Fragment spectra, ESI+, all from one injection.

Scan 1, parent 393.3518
strong (>30%): 81.0706 [C6H9+] 95.0861 [C7H11+] 393.3520 [precursor]
medium (5-30%): 69.0707 [C5H9+] 93.0704 [C7H9+] 105.0701 [C8H9+] 107.0859 [C8H11+] 109.1017 [C8H13+] 119.0858 [C9H11+] 121.1016 123.1171 [C9H15+] 135.1168 [C10H15+] 137.1325 [C10H17+] 145.1011 [C11H13+] 149.1324 [C11H17+] 159.1168 [C12H15+] 163.1483 [C12H19+] 177.1643 [C13H21+] 187.1482 [C14H19+] 203.1788 213.1640 [C16H21+] 255.2107 [C19H27+]
Annotation?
Tentative composition C29H45+. Retention time: 340 s.

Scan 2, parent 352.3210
strong (>30%): 67.0552 [C5H7+] 69.0707 [C5H9+] 81.0707 [C6H9+] 95.0862 [C7H11+] 109.1017 [C8H13+] 335.2948 [C22H39O2+ (NH3 lost)] 352.3212 [precursor]
medium (5-30%): 55.0188 [C3H3O+] 55.0552 [C4H7+] 57.0709 [C4H9+] 79.0550 [C6H7+] 83.0499 [C5H7O+] 83.0864 [C6H11+] 93.0707 [C7H9+] 97.1018 [C7H13+] 107.0858 [C8H11+] 121.1016 123.1171 [C9H15+] 135.1171 [C10H15+] 137.1328 [C10H17+] 153.1276 [C10H17O+] 317.2851 [C22H37O+ (H2O + NH3 lost)]
Annotation?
Tentatively the lipid FA 22:3 (C22H38O2, [M+NH4]+). Retention time: 341 s.

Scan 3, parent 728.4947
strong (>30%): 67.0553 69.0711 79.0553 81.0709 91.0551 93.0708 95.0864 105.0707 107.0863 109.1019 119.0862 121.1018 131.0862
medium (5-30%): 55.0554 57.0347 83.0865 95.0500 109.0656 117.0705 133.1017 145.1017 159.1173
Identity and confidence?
Ranked ion formulas (unconfirmed): C39H70NO11+, score 0.46. Small ions: 159.1173 C12H15+, 145.1017 C11H13+, 131.0862 C10H11+, 119.0862 C9H11+, 117.0705 C9H9+, 109.1019 C8H13+, 109.0656 C7H9O+, 107.0863 C8H11+, 105.0707 C8H9+, 95.0864 C7H11+, 95.0500 C6H7O+, 93.0708 C7H9+, 91.0551 C7H7+, 83.0865 C6H11+, 81.0709 C6H9+, 79.0553 C6H7+, 67.0553 C5H7+. Retention time: 341 s.

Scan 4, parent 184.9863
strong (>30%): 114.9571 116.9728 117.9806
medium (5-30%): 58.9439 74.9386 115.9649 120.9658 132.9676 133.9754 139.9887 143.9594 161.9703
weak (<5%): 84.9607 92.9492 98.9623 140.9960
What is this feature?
Reads as inorganic or metal-containing ion. Retention time: 342 s.

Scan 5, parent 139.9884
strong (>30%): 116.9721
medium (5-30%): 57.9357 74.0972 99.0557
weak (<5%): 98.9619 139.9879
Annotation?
Reads as inorganic or metal-containing ion. A better scan would help confirm this. Retention time: 342 s.

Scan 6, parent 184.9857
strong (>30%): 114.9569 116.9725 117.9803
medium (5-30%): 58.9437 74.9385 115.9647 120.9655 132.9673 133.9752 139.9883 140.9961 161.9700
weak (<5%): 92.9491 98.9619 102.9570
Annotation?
Reads as inorganic or metal-containing ion. Retention time: 345 s.

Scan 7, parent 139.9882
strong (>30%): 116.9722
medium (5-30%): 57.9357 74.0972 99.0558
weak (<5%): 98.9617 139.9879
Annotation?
Reads as inorganic or metal-containing ion. A better scan would help confirm this. Retention time: 345 s.

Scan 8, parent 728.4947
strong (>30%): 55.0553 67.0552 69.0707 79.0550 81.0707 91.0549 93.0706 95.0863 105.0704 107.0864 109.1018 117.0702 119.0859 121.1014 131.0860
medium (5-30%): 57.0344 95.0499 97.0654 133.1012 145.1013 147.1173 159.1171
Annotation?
Ranked ion formulas (unconfirmed): C39H70NO11+, score 0.58. If C39H70NO11+: fragment formulas: 159.1171 C12H15+, 147.1173 C11H15+, 145.1013 C11H13+, 131.0860 C10H11+, 119.0859 C9H11+, 117.0702 C9H9+, 109.1018 C8H13+, 107.0864 C8H11+, 105.0704 C8H9+, 97.0654 C6H9O+, 95.0863 C7H11+, 95.0499 C6H7O+, 93.0706 C7H9+, 91.0549 C7H7+, 81.0707 C6H9+, 79.0550 C6H7+, 69.0707 C5H9+, 67.0552 C5H7+, 57.0344 C3H5O+, 55.0553 C4H7+. Retention time: 346 s.

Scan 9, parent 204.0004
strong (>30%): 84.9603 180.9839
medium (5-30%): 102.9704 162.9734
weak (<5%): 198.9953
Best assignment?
Reads as inorganic or metal-containing ion. Retention time: 347 s.

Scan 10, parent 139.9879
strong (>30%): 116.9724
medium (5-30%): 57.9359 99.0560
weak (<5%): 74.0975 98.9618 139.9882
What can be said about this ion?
Reads as inorganic or metal-containing ion. A better scan would help confirm this. Retention time: 348 s.

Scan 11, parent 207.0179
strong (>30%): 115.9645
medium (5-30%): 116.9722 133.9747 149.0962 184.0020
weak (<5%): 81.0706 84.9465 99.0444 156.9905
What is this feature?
Reads as inorganic or metal-containing ion. Retention time: 349 s.

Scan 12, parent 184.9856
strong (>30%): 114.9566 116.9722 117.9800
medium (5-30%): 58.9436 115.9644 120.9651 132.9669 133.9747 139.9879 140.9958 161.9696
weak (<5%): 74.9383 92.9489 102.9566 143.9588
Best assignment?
Reads as inorganic or metal-containing ion. Retention time: 350 s.

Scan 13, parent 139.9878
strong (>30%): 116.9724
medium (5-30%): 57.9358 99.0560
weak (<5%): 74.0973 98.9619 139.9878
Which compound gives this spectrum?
Reads as inorganic or metal-containing ion. A better scan would help confirm this. Retention time: 350 s.

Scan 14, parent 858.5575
strong (>30%): 67.0553 [C5H7+] 69.0709 [C5H9+] 79.0552 [C6H7+] 81.0708 [C6H9+] 83.0862 [C6H11+] 91.0550 [C7H7+] 93.0705 [C7H9+] 95.0862 [C7H11+] 105.0704 [C8H9+] 107.0863 [C8H11+] 109.1017 [C8H13+] 119.0858 [C9H11+] 121.1014 131.0861 [C10H11+] 133.1015 135.1171 [C10H15+] 145.1018 [C11H13+] 159.1176 [C12H15+]
medium (5-30%): 117.0705 [C9H9+] 147.1171 [C11H15+] 229.1444 [C12H21O4+] 611.4691
What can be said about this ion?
Tentative composition C45H80NO14+. A better scan would help confirm this. Retention time: 351 s.

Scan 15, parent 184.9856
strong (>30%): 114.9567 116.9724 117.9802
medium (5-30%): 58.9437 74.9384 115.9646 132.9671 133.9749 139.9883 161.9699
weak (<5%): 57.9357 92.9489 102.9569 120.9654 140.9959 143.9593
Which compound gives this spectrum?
Reads as inorganic or metal-containing ion. Retention time: 352 s.

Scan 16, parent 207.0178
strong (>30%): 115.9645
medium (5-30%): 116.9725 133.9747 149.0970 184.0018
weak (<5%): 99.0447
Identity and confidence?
Reads as inorganic or metal-containing ion. Retention time: 352 s.

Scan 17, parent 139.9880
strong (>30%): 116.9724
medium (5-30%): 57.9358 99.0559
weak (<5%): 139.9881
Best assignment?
Reads as inorganic or metal-containing ion. A better scan would help confirm this. Retention time: 353 s.

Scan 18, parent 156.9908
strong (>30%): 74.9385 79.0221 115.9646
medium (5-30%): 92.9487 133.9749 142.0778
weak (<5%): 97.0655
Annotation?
Reads as inorganic or metal-containing ion. Retention time: 353 s.

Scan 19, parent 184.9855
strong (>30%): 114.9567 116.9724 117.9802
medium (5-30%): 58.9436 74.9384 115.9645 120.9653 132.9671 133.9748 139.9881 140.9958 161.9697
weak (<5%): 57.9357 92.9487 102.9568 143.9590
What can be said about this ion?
Reads as inorganic or metal-containing ion. Retention time: 354 s.

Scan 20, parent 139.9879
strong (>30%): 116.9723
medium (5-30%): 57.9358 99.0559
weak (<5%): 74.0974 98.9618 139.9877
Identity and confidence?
Reads as inorganic or metal-containing ion. A better scan would help confirm this. Retention time: 355 s.

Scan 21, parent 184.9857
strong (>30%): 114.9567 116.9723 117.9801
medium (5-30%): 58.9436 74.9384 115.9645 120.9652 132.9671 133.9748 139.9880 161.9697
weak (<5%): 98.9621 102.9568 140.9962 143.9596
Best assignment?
Reads as inorganic or metal-containing ion. Retention time: 357 s.

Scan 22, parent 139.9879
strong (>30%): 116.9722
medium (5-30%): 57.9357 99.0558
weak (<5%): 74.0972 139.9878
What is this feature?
Reads as inorganic or metal-containing ion. A better scan would help confirm this. Retention time: 358 s.

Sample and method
Species: Jatropha mahafalensis
Acquired on: Q Exactive
Preparation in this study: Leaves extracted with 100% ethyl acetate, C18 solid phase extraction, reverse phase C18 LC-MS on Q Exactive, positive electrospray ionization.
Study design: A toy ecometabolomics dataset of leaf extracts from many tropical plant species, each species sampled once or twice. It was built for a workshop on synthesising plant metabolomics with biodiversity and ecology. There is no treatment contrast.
This injection: method: Q Exactive, reverse phase C18, ESI positive; extract: ethyl acetate (100%); material: leaves
Project: sdiv ecometabolomics toydataset
